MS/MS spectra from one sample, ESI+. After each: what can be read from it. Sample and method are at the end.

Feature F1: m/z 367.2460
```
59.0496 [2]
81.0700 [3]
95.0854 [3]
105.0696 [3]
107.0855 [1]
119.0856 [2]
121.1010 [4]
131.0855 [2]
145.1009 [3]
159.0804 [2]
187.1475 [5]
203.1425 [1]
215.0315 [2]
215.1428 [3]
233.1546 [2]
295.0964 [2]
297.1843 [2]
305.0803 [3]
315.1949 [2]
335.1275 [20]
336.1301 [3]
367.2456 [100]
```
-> Best ion formula, uncertain: C21H35O5+. This ion alone may not settle the call. Retention time: 8.0 min.

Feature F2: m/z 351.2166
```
67.0546 [33] (C5H7+)
81.0701 [29] (C6H9+)
93.0699 [26] (C7H9+)
95.0490 [29] (C6H7O+)
95.0854 [46] (C7H11+)
105.0698 [38] (C8H9+)
107.0857 [31] (C8H11+)
109.0650 [21] (C7H9O+)
109.1012 [31] (C8H13+)
119.0855 [29] (C9H11+)
121.1012 [39] (C9H13+)
133.1012 [37] (C10H13+)
135.1166 [30] (C10H15+)
145.1016 [27] (C11H13+)
161.0963 [14] (C11H13O+ (loss of C7H19NaO4))
163.1116 [30] (C11H15O+ (loss of C7H17NaO4))
173.1334 [20] (C13H17+ (loss of C5H15NaO5))
187.1479 [15] (C14H19+ (loss of C4H13NaO5))
205.1584 [32] (C14H21O+ (loss of C4H11NaO4))
299.2005 [14]
333.2063 [30]
351.2156 [100] (C18H32NaO5+ precursor)
```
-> Best ion formula, uncertain: C18H32NaO5+. Retention time: 8.1 min.

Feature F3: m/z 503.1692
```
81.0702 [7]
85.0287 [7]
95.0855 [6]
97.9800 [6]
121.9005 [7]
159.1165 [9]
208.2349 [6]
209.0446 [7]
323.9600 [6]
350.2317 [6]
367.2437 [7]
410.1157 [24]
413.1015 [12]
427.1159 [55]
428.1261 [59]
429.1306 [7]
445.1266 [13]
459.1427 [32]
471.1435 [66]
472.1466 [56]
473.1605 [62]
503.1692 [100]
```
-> Mass differences fit CH2O to 473.1605, CH4O to 471.1435. Ranked ion formulas (unconfirmed): C29H27O8+ (score 0.53, explains 73%). If right, neutral C29H26O8, [M+H]+. Assuming C29H27O8+: fragments: 473.1605 C28H25O7+, 471.1435 C28H23O7+, 459.1427 C27H23O7+, 445.1266 C26H21O7+, 427.1159 C26H19O6+, 413.1015 C25H17O6+, 209.0446 C10H9O5+, 159.1165 C12H15+, 95.0855 C7H11+, 85.0287 C4H5O2+, 81.0702 C6H9+. Retention time: 8.1 min.

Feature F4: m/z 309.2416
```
59.0499 [24] (C3H7O+)
67.0549 [67] (C5H7+)
69.0704 [22] (C5H9+)
71.0861 [46] (C5H11+)
81.0704 [68] (C6H9+)
85.0289 [72] (C4H5O2+)
91.0547 [22] (C7H7+)
93.0704 [45] (C7H9+)
95.0861 [69] (C7H11+)
97.1016 [41] (C7H13+)
99.0809 [66] (C6H11O+)
107.0860 [68] (C8H11+)
109.1016 [24] (C8H13+)
119.0867 [35]
121.1019 [24] (C9H13+ (loss of C10H20O3))
123.0810 [23] (C8H11O+ (loss of C11H22O2))
133.1016 [24] (C10H13+ (loss of C9H20O3))
135.1176 [49] (C10H15+ (loss of C9H18O3))
151.1126 [58] (C10H15O+ (loss of C9H18O2))
161.1337 [23]
277.2159 [64] (C18H29O2+ (loss of CH4O))
291.1008 [100]
```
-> Ion C19H33O3+, likely [M+H]+ of C19H32O3; structure open. Retention time: 8.1 min.

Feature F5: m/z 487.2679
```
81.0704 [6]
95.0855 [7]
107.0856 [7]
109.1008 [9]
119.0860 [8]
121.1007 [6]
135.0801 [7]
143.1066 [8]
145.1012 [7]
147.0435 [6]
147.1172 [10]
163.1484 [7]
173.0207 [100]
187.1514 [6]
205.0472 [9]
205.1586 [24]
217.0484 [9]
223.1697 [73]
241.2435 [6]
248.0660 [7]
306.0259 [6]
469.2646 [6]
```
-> Small ions: 163.1484 C12H19+, 147.1172 C11H15+, 145.1012 C11H13+, 121.1007 C9H13+, 119.0860 C9H11+, 109.1008 C8H13+, 107.0856 C8H11+, 95.0855 C7H11+, 81.0704 C6H9+. Ranked ion formulas (unconfirmed): C26H40NaO7+ (score 0.12, explains 93%). Retention time: 8.1 min.

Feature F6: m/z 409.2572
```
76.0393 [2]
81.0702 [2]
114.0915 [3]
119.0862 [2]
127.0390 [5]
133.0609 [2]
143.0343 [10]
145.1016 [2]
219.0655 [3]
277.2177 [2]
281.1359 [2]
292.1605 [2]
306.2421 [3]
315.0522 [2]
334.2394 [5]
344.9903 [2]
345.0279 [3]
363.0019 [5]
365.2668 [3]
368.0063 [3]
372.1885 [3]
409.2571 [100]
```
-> Mass differences fit CO2 to 365.2668. Small ions: 145.1016 C11H13+, 119.0862 C9H11+, 114.0915 C6H12NO+, 81.0702 C6H9+, 76.0393 C2H6NO2+. Retention time: 8.1 min.

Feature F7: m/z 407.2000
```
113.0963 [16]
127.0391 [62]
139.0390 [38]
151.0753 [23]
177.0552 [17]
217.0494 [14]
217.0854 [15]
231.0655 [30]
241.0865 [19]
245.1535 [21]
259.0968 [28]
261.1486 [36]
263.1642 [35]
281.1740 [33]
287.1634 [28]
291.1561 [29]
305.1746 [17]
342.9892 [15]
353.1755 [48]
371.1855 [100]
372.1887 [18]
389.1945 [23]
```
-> Small ions: 139.0390 C7H7O3+, 127.0391 C6H7O3+, 113.0963 C7H13O+. Retention time: 8.1 min.

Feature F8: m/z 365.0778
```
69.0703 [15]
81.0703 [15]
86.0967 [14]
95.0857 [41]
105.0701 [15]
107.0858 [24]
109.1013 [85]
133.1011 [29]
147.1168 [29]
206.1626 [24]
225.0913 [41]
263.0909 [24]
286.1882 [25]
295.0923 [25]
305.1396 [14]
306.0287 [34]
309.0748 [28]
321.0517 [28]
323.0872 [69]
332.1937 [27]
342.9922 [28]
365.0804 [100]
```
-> Small ions: 147.1168 C11H15+, 133.1011 C10H13+, 109.1013 C8H13+, 107.0858 C8H11+, 105.0701 C8H9+, 95.0857 C7H11+, 86.0967 C5H12N+, 81.0703 C6H9+, 69.0703 C5H9+. Often a marker: 86.0967 (leucine or isoleucine immonium); isomers are possible. Retention time: 8.2 min.

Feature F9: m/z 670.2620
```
91.0543 [11] (C7H7+)
93.0699 [3]
95.0855 [2]
97.0283 [3]
109.1012 [8] (C8H13+)
119.0856 [14] (C9H11+)
137.0963 [3]
147.0804 [12] (C10H11O+)
163.0391 [100] (C9H7O3+)
164.0424 [5]
165.0911 [7] (C10H13O2+)
175.0392 [2]
327.1226 [40] (C19H19O5+)
328.1259 [5]
```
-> [2M+NH4]+ of C19H18O5; a weak lead is CC(=CCOc1ccc2ccc(=O)oc2c1)CC1C=C(C)C(=O)O1 or something close to it. This ion alone may not settle the call. Retention time: 8.3 min.

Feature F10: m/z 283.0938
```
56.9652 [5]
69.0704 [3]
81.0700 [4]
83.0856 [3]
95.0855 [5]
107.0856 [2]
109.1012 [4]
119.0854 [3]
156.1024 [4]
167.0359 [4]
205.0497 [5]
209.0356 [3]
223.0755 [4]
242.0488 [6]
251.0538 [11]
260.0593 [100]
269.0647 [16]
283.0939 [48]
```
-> Ion formula C15H16NaO4+; adduct and structure open. This ion alone may not settle the call. Much of the strong signal is not assigned to this ion. Retention time: 8.3 min.

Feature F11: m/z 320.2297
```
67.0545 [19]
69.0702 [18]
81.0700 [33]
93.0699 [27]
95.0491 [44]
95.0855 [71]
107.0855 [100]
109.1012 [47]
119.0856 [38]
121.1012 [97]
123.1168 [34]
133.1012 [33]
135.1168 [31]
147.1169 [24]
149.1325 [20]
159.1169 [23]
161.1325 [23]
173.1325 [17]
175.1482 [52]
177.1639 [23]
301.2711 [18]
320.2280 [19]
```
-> Ion formula C20H31O3+; adduct and structure open. What was isolated is the M+1 isotope of that ion. Retention time: 8.3 min.

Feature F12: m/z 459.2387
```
72.0811 [4]
74.0967 [6]
133.1018 [4] (C10H13+)
145.1012 [4]
171.1176 [4] (C13H15+)
173.0960 [7] (C12H13O+)
173.1327 [35] (C13H17+)
187.1482 [5] (C14H19+)
191.1068 [4]
215.1435 [9] (C15H19O+)
233.1537 [100] (C15H21O2+)
234.1570 [9]
237.1279 [5] (C17H17O+)
279.1377 [11] (C19H19O2+ (loss of C7H16O5))
321.1482 [5]
321.1856 [4] (C22H25O2+ (loss of C4H10O5))
363.1960 [10] (C24H27O3+ (loss of C2H8O4))
381.2069 [5] (C24H29O4+ (loss of C2H6O3))
383.2220 [7] (C24H31O4+ (loss of C2H4O3))
391.1912 [9] (C25H27O4+ (loss of CH8O3))
409.2015 [6] (C25H29O5+ (loss of CH6O2))
427.2109 [6] (C25H31O6+ (loss of CH4O))
```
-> Ion C26H35O7+, likely [M+H]+ of C26H34O7; structure open. Retention time: 8.3 min.

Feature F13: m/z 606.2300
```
83.0492 [15] (C5H7O+)
104.1079 [2] (C5H14NO+)
119.0860 [3] (C9H11+)
133.1013 [4] (C10H13+)
139.1281 [3]
148.8978 [2]
154.1836 [2]
172.8986 [3]
184.8262 [3]
185.1323 [3] (C14H17+)
196.9237 [2]
223.0749 [11] (C15H11O2+)
406.1180 [5]
606.2311 [100] (C31H37NNaO10+ precursor)
```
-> [M+Na]+ of C31H37NO10; best candidate, uncertain: Pyripyropene A, CC(=O)OCC1(C)C(OC(C)=O)CCC2(C)C1CC(OC(C)=O)C1(C)Oc3cc(-c4cccnc4)oc(=O)c3C(O)C21. Likely class: Steroids and steroid derivatives. This ion alone may not settle the call. Retention time: 8.3 min.

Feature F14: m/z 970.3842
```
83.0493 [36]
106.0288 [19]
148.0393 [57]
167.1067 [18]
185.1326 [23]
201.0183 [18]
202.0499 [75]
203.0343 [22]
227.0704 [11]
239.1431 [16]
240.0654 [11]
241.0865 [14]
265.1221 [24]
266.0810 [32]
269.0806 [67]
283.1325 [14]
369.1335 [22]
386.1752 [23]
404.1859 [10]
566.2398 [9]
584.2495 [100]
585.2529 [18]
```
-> Small ions: 83.0493 C5H7O+. Retention time: 8.3 min.

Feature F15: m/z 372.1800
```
55.0548 [14] (C4H7+)
83.0493 [35] (C5H7O+)
84.0527 [17]
91.0544 [10] (C7H7+)
95.0857 [10] (C7H11+)
109.1013 [7] (C8H13+)
119.0855 [11] (C9H11+)
147.0805 [11] (C10H11O+)
163.0391 [100] (C9H7O3+)
164.0423 [7]
165.0912 [6] (C10H13O2+)
201.0186 [6]
202.0216 [11]
203.0222 [12]
204.0400 [5]
205.0402 [6]
229.0748 [6]
269.0810 [6] (C16H13O4+ (loss of C5H13NO))
270.0845 [13]
271.0868 [25]
272.0894 [5]
327.1228 [14] (C19H19O5+ (loss of C2H7N))
```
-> Best ion formula, uncertain: C21H26NO5+. Retention time: 8.4 min.

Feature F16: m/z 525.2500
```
55.0184 [8] (C3H3O+)
131.0859 [9] (C10H11+)
157.1013 [8] (C12H13+)
159.0804 [7] (C11H11O+)
171.0812 [7] (C12H11O+)
173.0962 [10] (C12H13O+)
185.0962 [13] (C13H13O+)
187.1125 [7] (C13H15O+)
199.1119 [22] (C14H15O+)
203.1069 [7] (C13H15O2+)
213.1270 [11] (C15H17O+)
221.1172 [8] (C13H17O3+)
223.1118 [7] (C16H15O+)
227.1068 [27] (C15H15O2+)
241.1224 [28] (C16H17O2+)
245.1172 [100] (C15H17O3+)
259.1328 [18] (C16H19O3+)
269.1166 [20] (C17H17O3+)
275.1270 [9] (C16H19O4+)
287.1273 [26] (C17H19O4+)
489.2262 [10] (C30H33O6+ (loss of 2 H2O))
507.2368 [8] (C30H35O7+ (loss of H2O))
```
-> Best ion formula, uncertain: C30H37O8+. Retention time: 8.4 min.

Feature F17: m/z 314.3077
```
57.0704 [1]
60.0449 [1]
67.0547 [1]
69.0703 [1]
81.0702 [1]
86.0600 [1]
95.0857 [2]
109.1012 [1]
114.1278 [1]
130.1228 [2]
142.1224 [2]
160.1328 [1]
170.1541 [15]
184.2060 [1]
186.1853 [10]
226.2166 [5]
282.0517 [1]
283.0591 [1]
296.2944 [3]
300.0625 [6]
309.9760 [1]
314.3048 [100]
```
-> Small ions: 114.1278 C7H16N+, 109.1012 C8H13+, 95.0857 C7H11+, 86.0600 C4H8NO+, 69.0703 C5H9+, 67.0547 C5H7+. Retention time: 8.4 min.

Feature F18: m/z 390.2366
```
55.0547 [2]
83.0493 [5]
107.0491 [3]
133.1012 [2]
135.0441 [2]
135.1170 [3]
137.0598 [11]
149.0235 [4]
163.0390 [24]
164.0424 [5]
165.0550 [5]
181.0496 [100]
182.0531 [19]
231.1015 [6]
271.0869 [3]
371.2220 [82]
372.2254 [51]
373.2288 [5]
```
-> Best ion formula, uncertain: C23H33O5+. What was isolated is the M+1 isotope of that ion. Retention time: 8.4 min.

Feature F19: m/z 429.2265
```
83.0494 [8] (C5H7O+)
105.0336 [3]
135.1169 [6] (C10H15+)
167.1063 [3]
185.0599 [9] (C12H9O2+)
201.0183 [3]
203.0322 [17]
247.1327 [2]
269.0809 [14] (C16H13O4+ (loss of C9H20O2))
369.1344 [2]
375.1918 [3]
393.2041 [65] (C25H29O4+ (loss of 2 H2O))
394.2073 [8]
411.2147 [100] (C25H31O5+ (loss of H2O))
412.2184 [13]
429.2240 [46] (C25H33O6+ precursor)
```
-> Best ion formula, uncertain: C25H33O6+. Retention time: 8.5 min.

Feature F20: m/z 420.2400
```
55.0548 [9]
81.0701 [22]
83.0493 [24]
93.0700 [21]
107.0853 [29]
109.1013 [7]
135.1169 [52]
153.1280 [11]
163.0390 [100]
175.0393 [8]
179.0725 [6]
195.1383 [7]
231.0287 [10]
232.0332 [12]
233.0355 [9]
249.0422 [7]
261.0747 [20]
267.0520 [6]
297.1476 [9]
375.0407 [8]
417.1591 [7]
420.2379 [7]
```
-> Small ions: 153.1280 C10H17O+, 135.1169 C10H15+, 109.1013 C8H13+, 107.0853 C8H11+, 93.0700 C7H9+, 83.0493 C5H7O+, 81.0701 C6H9+, 55.0548 C4H7+. Ranked ion formulas (unconfirmed): C23H34NO6+ (score 0.12, explains 75%). Retention time: 8.5 min.

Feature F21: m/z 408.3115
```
55.0547 [16] (C4H7+)
83.0495 [98] (C5H7O+)
89.9512 [10]
114.0916 [17] (C6H12NO+)
118.0860 [10] (C5H12NO2+)
134.8325 [10]
137.0596 [52] (C8H9O2+)
160.0967 [25] (C7H14NO3+)
203.0709 [66] (C12H11O3+)
207.0982 [29]
210.0720 [10]
224.0070 [12]
225.0154 [22]
233.1539 [100] (C15H21O2+ (loss of C9H21NO2))
251.0652 [11]
267.0628 [42]
309.0731 [17]
367.1149 [63]
```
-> Best ion formula, uncertain: C24H42NO4+. Retention time: 8.5 min.

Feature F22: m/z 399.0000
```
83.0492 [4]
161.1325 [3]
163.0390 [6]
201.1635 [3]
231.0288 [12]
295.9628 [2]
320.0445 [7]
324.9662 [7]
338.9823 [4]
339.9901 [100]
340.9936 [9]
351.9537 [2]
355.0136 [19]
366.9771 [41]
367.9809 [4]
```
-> Ranked ion formulas (unconfirmed): C15H11O11S+ (score 0.12, explains 74%). Retention time: 8.5 min.

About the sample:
MS platform: Q-Exactive plus
Run type: standard
Method: MS1 resolution 17K, TOP8
Material: NIH standard mixture
Dose: concentration level 1
Dataset: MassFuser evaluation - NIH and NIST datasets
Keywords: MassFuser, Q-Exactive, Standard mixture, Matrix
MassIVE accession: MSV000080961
